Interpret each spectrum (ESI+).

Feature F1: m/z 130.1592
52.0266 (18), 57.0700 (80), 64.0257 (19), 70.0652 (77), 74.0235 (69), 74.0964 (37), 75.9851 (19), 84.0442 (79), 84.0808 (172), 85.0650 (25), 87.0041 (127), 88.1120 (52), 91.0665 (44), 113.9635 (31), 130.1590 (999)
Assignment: Composition C8H20N+; not identified further. It comes off at 253 s.

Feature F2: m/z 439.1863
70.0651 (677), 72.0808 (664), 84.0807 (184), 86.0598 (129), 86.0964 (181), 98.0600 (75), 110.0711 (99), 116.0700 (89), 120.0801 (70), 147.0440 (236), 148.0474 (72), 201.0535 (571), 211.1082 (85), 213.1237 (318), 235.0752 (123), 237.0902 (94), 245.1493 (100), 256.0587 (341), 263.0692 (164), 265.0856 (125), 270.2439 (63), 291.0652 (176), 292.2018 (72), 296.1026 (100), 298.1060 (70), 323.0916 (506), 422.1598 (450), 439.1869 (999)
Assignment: Ion C24H27N2O6+, likely [M+H]+ of C24H26N2O6; structure open. A better scan would help confirm this. Estimated probability 0.78. It comes off at 254 s.
Peak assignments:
m/z 70.0651 C4H8N+
m/z 72.0808 C4H10N+
m/z 84.0807 C5H10N+
m/z 86.0598 C4H8NO+
m/z 86.0964 C5H12N+
m/z 98.0600 C5H8NO+
m/z 116.0700 C5H10NO2+
m/z 120.0801 C8H10N+
m/z 147.0440 C9H7O2+
m/z 201.0535 C12H9O3+
m/z 211.1082 C10H15N2O3+
m/z 213.1237 C10H17N2O3+
m/z 235.0752 C16H11O2+
m/z 237.0902 C16H13O2+
m/z 263.0692 C17H11O3+
m/z 265.0856 C17H13O3+
m/z 291.0652 C18H11O4+
m/z 323.0916 C19H15O5+
m/z 422.1598 C24H24NO6+ (loss of NH3)
m/z 439.1869 precursor

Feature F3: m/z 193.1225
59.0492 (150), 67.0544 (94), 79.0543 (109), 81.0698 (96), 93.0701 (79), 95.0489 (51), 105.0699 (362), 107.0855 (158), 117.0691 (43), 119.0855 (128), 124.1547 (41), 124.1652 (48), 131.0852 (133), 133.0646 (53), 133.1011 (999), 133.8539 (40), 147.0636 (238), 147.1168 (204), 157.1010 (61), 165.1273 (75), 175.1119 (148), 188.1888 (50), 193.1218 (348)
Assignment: [M+H-H2O]+ of C12H18O3, probably Jasmonic acid, CCC=CCC1C(=O)CCC1CC(=O)O. Estimated probability 0.76. It comes off at 254 s.
Peak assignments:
m/z 59.0492 C3H7O+
m/z 67.0544 C5H7+
m/z 79.0543 C6H7+
m/z 81.0698 C6H9+
m/z 93.0701 C7H9+
m/z 95.0489 C6H7O+ (loss of C6H10O)
m/z 105.0699 C8H9+ (loss of C4H8O2)
m/z 107.0855 C8H11+ (loss of C4H6O2)
m/z 117.0691 C9H9+ (loss of C3H8O2)
m/z 119.0855 C9H11+ (loss of C3H6O2)
m/z 131.0852 C10H11+ (loss of C2H6O2)
m/z 133.0646 C9H9O+ (loss of C3H8O)
m/z 133.1011 C10H13+ (loss of C2H4O2)
m/z 147.1168 C11H15+ (loss of CH2O2)
m/z 157.1010 C12H13+ (loss of 2 H2O)
m/z 165.1273 C11H17O+ (loss of CO)
m/z 175.1119 C12H15O+ (loss of H2O)
m/z 193.1218 precursor
Ranked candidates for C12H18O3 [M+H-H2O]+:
Jasmonic acid, CCC=CCC1C(=O)CCC1CC(=O)O: 0.76
none of these: 0.24

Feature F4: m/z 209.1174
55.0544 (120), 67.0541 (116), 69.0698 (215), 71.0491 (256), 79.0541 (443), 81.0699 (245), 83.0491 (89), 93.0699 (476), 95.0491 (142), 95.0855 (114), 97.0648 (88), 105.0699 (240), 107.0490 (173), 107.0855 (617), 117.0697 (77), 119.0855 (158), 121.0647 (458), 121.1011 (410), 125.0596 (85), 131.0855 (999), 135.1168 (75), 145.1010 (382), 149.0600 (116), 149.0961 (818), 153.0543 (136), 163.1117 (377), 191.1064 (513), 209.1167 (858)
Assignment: Tentatively 12-hydroxyjasmonic acid, O=C(O)CC1CCC(=O)C1CC=CCCO or a related isomer (C12H18O4, [M+H-H2O]+). Estimated probability 0.64. It comes off at 254 s.
Peak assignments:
m/z 55.0544 C4H7+
m/z 67.0541 C5H7+
m/z 69.0698 C5H9+
m/z 71.0491 C4H7O+
m/z 79.0541 C6H7+
m/z 81.0699 C6H9+
m/z 83.0491 C5H7O+
m/z 93.0699 C7H9+
m/z 95.0491 C6H7O+
m/z 95.0855 C7H11+
m/z 97.0648 C6H9O+
m/z 105.0699 C8H9+
m/z 107.0490 C7H7O+
m/z 107.0855 C8H11+
m/z 117.0697 C9H9+ (loss of C3H8O3)
m/z 119.0855 C9H11+ (loss of C3H6O3)
m/z 121.0647 C8H9O+ (loss of C4H8O2)
m/z 121.1011 C9H13+ (loss of C3H4O3)
m/z 125.0596 C7H9O2+ (loss of C5H8O)
m/z 131.0855 C10H11+ (loss of C2H6O3)
m/z 135.1168 C10H15+ (loss of C2H2O3)
m/z 145.1010 C11H13+ (loss of CH2O2 + H2O)
m/z 149.0600 C9H9O2+ (loss of C3H8O)
m/z 149.0961 C10H13O+ (loss of C2H4O2)
m/z 153.0543 C8H9O3+ (loss of C4H8)
m/z 163.1117 C11H15O+ (loss of CH2O2)
m/z 191.1064 C12H15O2+ (loss of H2O)
m/z 209.1167 precursor
Ranked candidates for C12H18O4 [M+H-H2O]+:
12-hydroxyjasmonic acid, O=C(O)CC1CCC(=O)C1CC=CCCO: 0.23
4'-hydroxyjasmonic acid, CC(O)C=CCC1C(=O)CCC1CC(=O)O: 0.06
none of these: 0.71

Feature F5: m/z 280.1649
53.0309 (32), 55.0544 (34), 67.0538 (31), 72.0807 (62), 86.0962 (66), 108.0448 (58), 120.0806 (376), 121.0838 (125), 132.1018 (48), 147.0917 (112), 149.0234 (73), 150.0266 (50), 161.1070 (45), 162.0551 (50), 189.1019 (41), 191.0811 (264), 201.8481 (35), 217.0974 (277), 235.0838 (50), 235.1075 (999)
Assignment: Tentative composition C14H22N3O3+. Estimated probability 0.86. It comes off at 255 s.
Peak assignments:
m/z 72.0807 C4H10N+
m/z 86.0962 C5H12N+
m/z 108.0448 C6H6NO+
m/z 120.0806 C8H10N+
m/z 132.1018 C6H14NO2+
m/z 147.0917 C9H11N2+
m/z 149.0234 C8H5O3+
m/z 161.1070 C10H13N2+
m/z 162.0551 C9H8NO2+
m/z 189.1019 C11H13N2O+ (loss of C3H9NO2)
m/z 191.0811 C10H11N2O2+ (loss of C4H11NO)
m/z 217.0974 C12H13N2O2+ (loss of C2H9NO)
m/z 235.1075 C12H15N2O3+ (loss of C2H7N)

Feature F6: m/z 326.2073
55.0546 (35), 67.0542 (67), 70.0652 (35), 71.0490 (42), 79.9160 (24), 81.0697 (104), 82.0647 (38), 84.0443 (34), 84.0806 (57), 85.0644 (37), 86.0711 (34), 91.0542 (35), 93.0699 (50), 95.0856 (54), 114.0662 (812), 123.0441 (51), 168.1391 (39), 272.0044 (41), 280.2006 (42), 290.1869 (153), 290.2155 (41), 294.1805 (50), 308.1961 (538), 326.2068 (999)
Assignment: Tentative composition C16H28N3O4+. A better scan would help confirm this. Estimated probability 0.73. It comes off at 258 s.
Peak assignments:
m/z 55.0546 C4H7+
m/z 67.0542 C5H7+
m/z 70.0652 C4H8N+
m/z 71.0490 C4H7O+
m/z 81.0697 C6H9+
m/z 82.0647 C5H8N+
m/z 84.0443 C4H6NO+
m/z 84.0806 C5H10N+
m/z 85.0644 C5H9O+
m/z 86.0711 C3H8N3+
m/z 91.0542 C7H7+
m/z 93.0699 C7H9+
m/z 95.0856 C7H11+
m/z 114.0662 C4H8N3O+
m/z 123.0441 C7H7O2+
m/z 168.1391 C10H18NO+
m/z 290.1869 C16H24N3O2+ (loss of 2 H2O)
m/z 294.1805 C15H24N3O3+ (loss of CH4O)
m/z 308.1961 C16H26N3O3+ (loss of H2O)
m/z 326.2068 precursor

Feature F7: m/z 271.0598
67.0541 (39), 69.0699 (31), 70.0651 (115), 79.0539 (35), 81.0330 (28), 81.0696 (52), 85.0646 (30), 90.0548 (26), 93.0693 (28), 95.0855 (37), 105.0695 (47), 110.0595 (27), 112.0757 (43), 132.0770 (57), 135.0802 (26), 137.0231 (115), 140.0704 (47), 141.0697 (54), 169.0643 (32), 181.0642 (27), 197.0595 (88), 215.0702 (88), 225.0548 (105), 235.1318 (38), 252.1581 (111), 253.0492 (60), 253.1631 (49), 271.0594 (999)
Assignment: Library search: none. Formula: undetermined. Losses from the precursor: H2O to 253.0492, CH2O2 to 225.0548, C2H2O3 to 197.0595. Low-mass fragments fit 141.0697 C11H9+, 140.0704 C7H10NO2+, 112.0757 C6H10NO+, 110.0595 C6H8NO+, 90.0548 C3H8NO2+, 85.0646 C5H9O+, 81.0330 C5H5O+, 70.0651 C4H8N+, 69.0699 C5H9+, 67.0541 C5H7+. It comes off at 262 s.

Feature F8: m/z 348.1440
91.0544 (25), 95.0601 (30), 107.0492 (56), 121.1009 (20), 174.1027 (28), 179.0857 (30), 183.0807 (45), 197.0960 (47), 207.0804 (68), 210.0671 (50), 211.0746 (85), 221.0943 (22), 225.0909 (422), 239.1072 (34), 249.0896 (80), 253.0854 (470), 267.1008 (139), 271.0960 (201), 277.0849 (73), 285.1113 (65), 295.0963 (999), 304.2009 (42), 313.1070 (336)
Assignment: Tentatively O=C(O)CCc1ccc(O)c(-c2cc(CCC(=O)O)ccc2O)c1 (C18H18O6, [M+NH4]+). Estimated probability 0.67. It comes off at 263 s.
Peak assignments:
m/z 107.0492 C7H7O+
m/z 183.0807 C13H11O+
m/z 197.0960 C14H13O+
m/z 207.0804 C15H11O+
m/z 211.0746 C14H11O2+
m/z 225.0909 C15H13O2+
m/z 253.0854 C16H13O3+ (loss of C2H9NO3)
m/z 267.1008 C17H15O3+ (loss of CH7NO3)
m/z 271.0960 C16H15O4+ (loss of C2H7NO2)
m/z 277.0849 C18H13O3+ (loss of H9NO3)
m/z 285.1113 C17H17O4+ (loss of CH5NO2)
m/z 295.0963 C18H15O4+ (loss of 2 H2O + NH3)
m/z 313.1070 C18H17O5+ (loss of H2O + NH3)
Ranked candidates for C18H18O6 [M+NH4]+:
O=C(O)CCc1ccc(O)c(-c2cc(CCC(=O)O)ccc2O)c1: 0.67
O=C(O)CCc1ccc(Oc2cc(CCC(=O)O)ccc2O)cc1: 0.05
none of these: 0.28

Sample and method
Organism or sample type: Mus musculus
MS platform: Q Exactive
Study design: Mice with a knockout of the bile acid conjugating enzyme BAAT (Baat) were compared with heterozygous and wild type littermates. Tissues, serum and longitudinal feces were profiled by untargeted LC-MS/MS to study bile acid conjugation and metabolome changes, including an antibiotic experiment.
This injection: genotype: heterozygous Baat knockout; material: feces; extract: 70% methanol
Project: BAAT knockout mouse metabolome
